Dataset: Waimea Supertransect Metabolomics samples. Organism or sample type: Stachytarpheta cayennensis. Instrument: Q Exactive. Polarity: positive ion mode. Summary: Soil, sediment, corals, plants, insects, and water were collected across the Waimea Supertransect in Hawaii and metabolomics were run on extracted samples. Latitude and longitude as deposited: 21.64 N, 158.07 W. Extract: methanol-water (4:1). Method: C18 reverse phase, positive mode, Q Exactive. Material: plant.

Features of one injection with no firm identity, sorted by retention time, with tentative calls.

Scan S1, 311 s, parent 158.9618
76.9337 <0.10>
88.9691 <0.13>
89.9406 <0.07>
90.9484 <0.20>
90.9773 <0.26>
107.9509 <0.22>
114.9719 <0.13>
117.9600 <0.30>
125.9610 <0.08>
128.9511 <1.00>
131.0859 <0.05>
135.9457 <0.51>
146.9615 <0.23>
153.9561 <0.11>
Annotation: Reads as inorganic or metal-containing ion.

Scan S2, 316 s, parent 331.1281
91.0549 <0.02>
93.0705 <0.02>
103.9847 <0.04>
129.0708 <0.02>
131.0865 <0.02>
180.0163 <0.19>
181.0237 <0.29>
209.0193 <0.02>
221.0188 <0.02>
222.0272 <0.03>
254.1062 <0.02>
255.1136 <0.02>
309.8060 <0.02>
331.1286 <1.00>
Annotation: Not annotated.

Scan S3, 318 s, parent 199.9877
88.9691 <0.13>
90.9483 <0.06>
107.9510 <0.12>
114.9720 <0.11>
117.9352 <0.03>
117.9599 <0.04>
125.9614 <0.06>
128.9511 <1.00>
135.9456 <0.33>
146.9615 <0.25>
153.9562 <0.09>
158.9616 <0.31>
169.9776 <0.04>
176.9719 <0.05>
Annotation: Reads as inorganic or metal-containing ion.

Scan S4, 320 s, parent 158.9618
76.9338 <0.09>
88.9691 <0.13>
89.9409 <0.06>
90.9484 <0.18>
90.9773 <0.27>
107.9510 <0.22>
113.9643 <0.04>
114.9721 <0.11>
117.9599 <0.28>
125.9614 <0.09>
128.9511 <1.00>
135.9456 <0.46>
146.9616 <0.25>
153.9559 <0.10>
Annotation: Reads as inorganic or metal-containing ion.

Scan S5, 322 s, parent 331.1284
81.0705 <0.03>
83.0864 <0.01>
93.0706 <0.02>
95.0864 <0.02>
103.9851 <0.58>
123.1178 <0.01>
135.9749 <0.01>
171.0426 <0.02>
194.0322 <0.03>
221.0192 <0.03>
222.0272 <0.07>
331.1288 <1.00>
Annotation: Ranked ion formulas (unconfirmed): C17H19N2O5+, score 0.32.

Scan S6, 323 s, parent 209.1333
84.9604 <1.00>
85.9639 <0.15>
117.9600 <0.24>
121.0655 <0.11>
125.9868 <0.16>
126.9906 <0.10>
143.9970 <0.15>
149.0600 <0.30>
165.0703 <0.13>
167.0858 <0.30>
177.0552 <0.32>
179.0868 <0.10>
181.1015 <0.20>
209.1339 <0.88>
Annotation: Probably not a sample metabolite as such: calcium adduct ion, CaC10H21N2+.

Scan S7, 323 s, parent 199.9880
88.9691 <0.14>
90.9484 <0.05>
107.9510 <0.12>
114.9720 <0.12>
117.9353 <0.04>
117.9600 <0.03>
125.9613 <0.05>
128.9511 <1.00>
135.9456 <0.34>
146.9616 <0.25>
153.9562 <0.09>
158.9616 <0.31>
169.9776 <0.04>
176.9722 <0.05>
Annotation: Reads as inorganic or metal-containing ion.

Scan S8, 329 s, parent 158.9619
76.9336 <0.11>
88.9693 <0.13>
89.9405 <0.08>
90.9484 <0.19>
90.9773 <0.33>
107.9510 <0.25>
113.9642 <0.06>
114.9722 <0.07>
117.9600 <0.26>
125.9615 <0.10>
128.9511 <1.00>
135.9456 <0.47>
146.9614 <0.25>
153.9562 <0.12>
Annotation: Reads as inorganic or metal-containing ion.

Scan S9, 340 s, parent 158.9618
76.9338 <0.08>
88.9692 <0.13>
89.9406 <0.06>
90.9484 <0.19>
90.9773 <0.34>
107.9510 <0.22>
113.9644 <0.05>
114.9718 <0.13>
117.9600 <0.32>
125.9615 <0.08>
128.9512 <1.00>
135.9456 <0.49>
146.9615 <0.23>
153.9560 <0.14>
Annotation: Reads as inorganic or metal-containing ion.

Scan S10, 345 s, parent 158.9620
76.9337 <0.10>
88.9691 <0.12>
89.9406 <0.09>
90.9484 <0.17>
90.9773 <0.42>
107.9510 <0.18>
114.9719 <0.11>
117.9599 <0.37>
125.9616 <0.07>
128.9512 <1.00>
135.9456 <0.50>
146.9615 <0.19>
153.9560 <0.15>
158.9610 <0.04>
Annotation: Reads as inorganic or metal-containing ion.

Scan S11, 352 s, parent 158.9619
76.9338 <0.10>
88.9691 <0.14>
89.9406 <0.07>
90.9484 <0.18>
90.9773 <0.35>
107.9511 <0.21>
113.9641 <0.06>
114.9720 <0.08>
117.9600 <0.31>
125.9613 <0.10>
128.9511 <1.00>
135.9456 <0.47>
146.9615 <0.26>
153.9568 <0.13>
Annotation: Reads as inorganic or metal-containing ion.

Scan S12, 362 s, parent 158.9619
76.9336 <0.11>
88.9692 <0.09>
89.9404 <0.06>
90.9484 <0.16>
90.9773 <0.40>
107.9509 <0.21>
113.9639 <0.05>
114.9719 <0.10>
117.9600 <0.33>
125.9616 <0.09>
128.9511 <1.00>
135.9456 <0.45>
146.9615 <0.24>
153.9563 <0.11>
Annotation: Reads as inorganic or metal-containing ion.

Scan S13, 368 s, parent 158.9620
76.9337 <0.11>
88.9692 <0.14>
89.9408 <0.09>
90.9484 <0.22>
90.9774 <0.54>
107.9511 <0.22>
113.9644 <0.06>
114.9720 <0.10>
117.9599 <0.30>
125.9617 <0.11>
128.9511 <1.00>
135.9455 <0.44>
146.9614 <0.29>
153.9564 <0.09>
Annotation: Reads as inorganic or metal-containing ion.

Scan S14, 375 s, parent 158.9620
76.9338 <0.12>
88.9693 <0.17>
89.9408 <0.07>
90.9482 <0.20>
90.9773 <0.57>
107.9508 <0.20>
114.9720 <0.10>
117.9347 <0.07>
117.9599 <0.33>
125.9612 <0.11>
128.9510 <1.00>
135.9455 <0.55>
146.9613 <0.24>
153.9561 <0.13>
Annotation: Reads as inorganic or metal-containing ion.

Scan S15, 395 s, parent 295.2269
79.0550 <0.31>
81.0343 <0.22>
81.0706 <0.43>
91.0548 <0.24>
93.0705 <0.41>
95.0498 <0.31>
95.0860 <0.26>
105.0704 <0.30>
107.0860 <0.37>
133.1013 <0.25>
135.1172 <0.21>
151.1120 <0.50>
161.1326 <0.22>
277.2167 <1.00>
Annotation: A weak lead: FA 18:3;O, C18H30O3, [M+H]+.
Peak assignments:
- m/z 79.0550 C6H7+
- m/z 81.0343 C5H5O+
- m/z 81.0706 C6H9+
- m/z 91.0548 C7H7+
- m/z 93.0705 C7H9+
- m/z 95.0498 C6H7O+
- m/z 95.0860 C7H11+
- m/z 105.0704 C8H9+
- m/z 107.0860 C8H11+
- m/z 133.1013 C10H13+
- m/z 135.1172 C10H15+
- m/z 151.1120 C10H15O+
- m/z 161.1326 C12H17+
- m/z 277.2167 C18H29O2+

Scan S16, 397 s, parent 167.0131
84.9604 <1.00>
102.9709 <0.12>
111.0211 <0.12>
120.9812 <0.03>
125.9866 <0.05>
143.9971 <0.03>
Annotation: Reads as inorganic or metal-containing ion.

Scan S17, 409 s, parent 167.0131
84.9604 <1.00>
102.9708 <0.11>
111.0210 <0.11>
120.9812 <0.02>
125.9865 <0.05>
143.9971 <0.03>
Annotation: Reads as inorganic or metal-containing ion.

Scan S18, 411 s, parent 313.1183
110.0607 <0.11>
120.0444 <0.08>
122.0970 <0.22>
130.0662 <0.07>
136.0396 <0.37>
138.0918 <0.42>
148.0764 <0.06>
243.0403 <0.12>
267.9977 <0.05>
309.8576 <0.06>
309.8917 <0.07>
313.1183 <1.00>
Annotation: Ranked ion formulas (unconfirmed): C17H17N2O4+, score 0.82. Top candidate: [M+H]+ of C17H16N2O4. Under C17H17N2O4+: assigned ions: 243.0403 C12H7N2O4+, 148.0764 C9H10NO+, 138.0918 C8H12NO+, 136.0396 C7H6NO2+, 130.0662 C9H8N+, 122.0970 C8H12N+, 120.0444 C7H6NO+, 110.0607 C6H8NO+.

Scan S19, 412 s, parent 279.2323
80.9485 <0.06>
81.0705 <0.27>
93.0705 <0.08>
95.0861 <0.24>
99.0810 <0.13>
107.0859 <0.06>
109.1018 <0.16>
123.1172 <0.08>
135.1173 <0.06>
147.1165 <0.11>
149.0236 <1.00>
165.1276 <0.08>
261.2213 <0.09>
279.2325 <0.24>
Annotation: Ion formula C18H31O2+; adduct and structure open.

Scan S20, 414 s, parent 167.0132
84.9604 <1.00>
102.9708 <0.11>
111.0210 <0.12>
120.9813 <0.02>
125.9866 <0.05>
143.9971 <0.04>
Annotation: Reads as inorganic or metal-containing ion.

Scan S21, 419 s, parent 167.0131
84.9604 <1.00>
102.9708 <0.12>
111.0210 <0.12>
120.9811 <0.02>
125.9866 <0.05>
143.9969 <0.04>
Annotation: Reads as inorganic or metal-containing ion.

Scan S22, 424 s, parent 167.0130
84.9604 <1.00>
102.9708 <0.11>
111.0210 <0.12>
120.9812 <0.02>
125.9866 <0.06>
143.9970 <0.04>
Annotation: Reads as inorganic or metal-containing ion.

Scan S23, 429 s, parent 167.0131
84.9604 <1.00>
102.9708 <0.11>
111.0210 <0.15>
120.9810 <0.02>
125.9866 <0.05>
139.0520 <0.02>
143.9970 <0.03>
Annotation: Reads as inorganic or metal-containing ion.

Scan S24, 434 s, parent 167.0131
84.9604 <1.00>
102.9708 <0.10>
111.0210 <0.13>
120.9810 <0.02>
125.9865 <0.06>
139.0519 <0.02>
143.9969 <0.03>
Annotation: Reads as inorganic or metal-containing ion.

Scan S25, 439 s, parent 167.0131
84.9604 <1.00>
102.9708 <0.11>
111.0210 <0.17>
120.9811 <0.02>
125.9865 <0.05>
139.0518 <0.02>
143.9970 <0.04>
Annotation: Reads as inorganic or metal-containing ion.

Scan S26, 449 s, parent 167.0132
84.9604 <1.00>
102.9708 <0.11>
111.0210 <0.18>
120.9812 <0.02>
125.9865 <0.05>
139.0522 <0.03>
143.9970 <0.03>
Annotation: Reads as inorganic or metal-containing ion.

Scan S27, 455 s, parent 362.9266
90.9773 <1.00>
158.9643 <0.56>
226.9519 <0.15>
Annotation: Probably not a sample metabolite as such: salt cluster ion, C5H5O10Na6+.

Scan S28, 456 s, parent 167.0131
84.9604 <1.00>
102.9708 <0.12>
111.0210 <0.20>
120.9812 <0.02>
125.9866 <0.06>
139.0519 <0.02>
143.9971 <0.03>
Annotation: Reads as inorganic or metal-containing ion.

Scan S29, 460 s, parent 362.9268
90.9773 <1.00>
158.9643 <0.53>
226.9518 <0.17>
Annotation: Probably not a sample metabolite as such: salt cluster ion, C5H5O10Na6+.
